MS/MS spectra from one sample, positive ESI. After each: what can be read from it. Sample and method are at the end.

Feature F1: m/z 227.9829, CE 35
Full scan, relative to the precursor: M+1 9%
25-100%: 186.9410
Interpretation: Reads as inorganic or metal-containing ion. Elutes at 3.8 min.

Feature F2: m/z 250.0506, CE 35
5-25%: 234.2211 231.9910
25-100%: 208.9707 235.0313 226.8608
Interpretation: Reads as inorganic or metal-containing ion. A better scan would help confirm this. The spectrum may be mixed. Elutes at 3.8 min.

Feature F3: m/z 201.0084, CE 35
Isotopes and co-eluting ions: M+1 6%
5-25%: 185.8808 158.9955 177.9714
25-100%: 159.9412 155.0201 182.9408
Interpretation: Reads as inorganic or metal-containing ion. A better scan would help confirm this. Elutes at 3.8 min.

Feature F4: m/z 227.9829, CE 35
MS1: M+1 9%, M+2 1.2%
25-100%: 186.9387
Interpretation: Reads as inorganic or metal-containing ion. Elutes at 3.8 min.

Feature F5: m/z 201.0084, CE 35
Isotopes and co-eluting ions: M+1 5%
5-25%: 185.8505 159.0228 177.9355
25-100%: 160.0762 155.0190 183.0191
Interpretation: Reads as inorganic or metal-containing ion. A better scan would help confirm this. Elutes at 3.9 min.

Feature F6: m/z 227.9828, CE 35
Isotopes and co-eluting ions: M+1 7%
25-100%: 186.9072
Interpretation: Reads as inorganic or metal-containing ion. Elutes at 3.9 min.

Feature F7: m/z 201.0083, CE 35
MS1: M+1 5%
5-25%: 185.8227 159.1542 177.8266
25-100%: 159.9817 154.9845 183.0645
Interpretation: Reads as inorganic or metal-containing ion. A better scan would help confirm this. Elutes at 3.9 min.

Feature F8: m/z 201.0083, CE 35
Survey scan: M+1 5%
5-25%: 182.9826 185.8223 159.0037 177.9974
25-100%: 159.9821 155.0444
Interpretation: Reads as inorganic or metal-containing ion. A better scan would help confirm this. Elutes at 4.0 min.

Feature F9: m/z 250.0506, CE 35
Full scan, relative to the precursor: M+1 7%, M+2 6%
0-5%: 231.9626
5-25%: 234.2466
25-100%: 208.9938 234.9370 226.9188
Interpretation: Reads as inorganic or metal-containing ion. A better scan would help confirm this. Elutes at 4.0 min.

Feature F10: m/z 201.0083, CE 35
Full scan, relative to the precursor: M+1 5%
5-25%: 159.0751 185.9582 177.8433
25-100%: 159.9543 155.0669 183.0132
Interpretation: Reads as inorganic or metal-containing ion. A better scan would help confirm this. Elutes at 4.0 min.

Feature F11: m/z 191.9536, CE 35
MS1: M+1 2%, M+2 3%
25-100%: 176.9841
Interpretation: Reads as inorganic or metal-containing ion. Elutes at 4.0 min.

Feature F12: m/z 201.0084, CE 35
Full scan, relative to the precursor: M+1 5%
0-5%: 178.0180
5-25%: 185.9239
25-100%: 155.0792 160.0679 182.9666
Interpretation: Reads as inorganic or metal-containing ion. A better scan would help confirm this. Elutes at 4.0 min.

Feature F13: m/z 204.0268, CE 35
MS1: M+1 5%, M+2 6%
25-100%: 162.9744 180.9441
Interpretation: Reads as inorganic or metal-containing ion. Elutes at 4.1 min.

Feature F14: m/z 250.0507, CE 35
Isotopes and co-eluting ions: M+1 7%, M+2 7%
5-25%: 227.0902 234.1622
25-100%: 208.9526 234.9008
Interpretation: Reads as inorganic or metal-containing ion. A better scan would help confirm this. Elutes at 4.1 min.

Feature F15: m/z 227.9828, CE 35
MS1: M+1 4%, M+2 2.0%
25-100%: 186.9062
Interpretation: Reads as inorganic or metal-containing ion. Elutes at 4.1 min.

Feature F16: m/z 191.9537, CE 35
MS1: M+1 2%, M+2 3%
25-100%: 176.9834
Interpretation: Reads as inorganic or metal-containing ion. Elutes at 4.2 min.

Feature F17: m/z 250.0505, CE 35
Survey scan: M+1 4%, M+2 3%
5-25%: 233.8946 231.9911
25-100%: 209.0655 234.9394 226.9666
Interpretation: Reads as inorganic or metal-containing ion. A better scan would help confirm this. Elutes at 4.2 min.

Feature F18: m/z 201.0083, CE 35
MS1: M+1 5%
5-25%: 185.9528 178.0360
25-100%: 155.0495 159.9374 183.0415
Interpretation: Reads as inorganic or metal-containing ion. A better scan would help confirm this. Elutes at 4.2 min.

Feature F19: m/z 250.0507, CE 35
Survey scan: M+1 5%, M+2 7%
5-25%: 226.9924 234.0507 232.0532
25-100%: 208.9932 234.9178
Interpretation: Reads as inorganic or metal-containing ion. A better scan would help confirm this. Elutes at 4.2 min.

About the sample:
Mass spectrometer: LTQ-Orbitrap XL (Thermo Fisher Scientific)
Run details: blank injection
Project: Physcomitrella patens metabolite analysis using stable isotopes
